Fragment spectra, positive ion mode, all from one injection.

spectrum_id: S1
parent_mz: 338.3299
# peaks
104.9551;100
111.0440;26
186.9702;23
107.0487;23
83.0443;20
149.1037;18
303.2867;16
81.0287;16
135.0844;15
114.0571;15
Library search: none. Formula: undetermined. Low-mass fragments fit 111.0440 C6H7O2+. tR 405 s.

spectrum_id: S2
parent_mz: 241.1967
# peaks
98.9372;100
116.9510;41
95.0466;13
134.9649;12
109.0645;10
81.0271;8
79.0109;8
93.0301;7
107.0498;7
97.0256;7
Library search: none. Formula: undetermined. tR 273 s.

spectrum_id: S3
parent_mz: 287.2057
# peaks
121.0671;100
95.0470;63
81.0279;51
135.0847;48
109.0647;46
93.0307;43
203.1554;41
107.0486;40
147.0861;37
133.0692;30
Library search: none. Formula: undetermined. tR 241 s.

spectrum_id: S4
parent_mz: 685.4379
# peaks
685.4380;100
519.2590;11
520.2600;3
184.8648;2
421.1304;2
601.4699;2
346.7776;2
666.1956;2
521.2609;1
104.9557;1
Best ion formula, uncertain: C42H63NaO4P+. This ion alone may not settle the call. tR 410 s.

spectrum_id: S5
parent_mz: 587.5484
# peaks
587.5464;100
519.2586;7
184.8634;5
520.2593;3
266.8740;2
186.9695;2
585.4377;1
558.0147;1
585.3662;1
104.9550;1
Reads as inorganic or metal-containing ion. tR 422 s.

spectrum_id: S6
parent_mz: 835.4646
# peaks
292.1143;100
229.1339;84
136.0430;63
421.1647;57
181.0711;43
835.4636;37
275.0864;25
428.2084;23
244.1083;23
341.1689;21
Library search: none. Formula: undetermined. tR 207 s.

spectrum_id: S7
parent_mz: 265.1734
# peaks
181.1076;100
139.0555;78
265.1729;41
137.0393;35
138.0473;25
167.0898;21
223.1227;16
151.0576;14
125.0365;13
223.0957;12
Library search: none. Formula: undetermined. tR 249 s.

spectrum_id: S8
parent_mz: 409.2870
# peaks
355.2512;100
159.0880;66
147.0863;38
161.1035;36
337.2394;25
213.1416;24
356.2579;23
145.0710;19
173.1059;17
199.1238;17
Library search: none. Formula: undetermined. tR 244 s.

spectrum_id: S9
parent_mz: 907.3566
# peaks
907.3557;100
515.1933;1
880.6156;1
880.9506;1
Best ion formula, uncertain: C42H60NaO20+. A better scan would help confirm this. tR 395 s.

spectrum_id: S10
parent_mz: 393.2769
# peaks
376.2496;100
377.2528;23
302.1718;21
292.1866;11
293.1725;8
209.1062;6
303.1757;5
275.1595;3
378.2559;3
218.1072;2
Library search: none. Tentative formulas, best first: C22H37N2O4+ 0.49. Losses from the precursor: NH3 to 376.2496. tR 264 s.

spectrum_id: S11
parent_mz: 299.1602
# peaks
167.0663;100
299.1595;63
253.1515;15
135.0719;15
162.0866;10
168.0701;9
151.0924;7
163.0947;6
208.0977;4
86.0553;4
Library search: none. Tentative formulas, best first: C14H23N2O5+ 0.28. tR 208 s.

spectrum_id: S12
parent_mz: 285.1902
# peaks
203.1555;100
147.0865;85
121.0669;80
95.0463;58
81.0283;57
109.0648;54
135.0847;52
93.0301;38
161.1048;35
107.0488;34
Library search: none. Formula: undetermined. Low-mass fragments fit 109.0648 C7H9O+. tR 244 s.

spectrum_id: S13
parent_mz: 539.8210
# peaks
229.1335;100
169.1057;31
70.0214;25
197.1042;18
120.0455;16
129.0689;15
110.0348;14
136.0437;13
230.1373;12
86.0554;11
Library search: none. Formula: undetermined. Low-mass fragments fit 110.0348 C4H4N3O+. tR 210 s.

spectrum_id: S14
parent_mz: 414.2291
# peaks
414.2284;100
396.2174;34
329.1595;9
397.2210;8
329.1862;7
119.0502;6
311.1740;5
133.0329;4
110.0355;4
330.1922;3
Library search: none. Formula: undetermined. Losses from the precursor: H2O to 396.2174. tR 286 s.

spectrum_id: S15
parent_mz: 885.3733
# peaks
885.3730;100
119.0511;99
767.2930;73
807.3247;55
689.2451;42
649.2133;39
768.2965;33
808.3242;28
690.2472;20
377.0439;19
Best ion formula, uncertain: C42H61O20+. This ion alone may not settle the call. tR 397 s.

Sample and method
Species: Paenibacillus
Instrument: impact HD
Medium: BHI
Material: bacterial culture extract
Time: 96 h
Treatment: no additive
Study: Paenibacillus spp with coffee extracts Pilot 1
Keywords: Paenibacillus, Coffee
Repository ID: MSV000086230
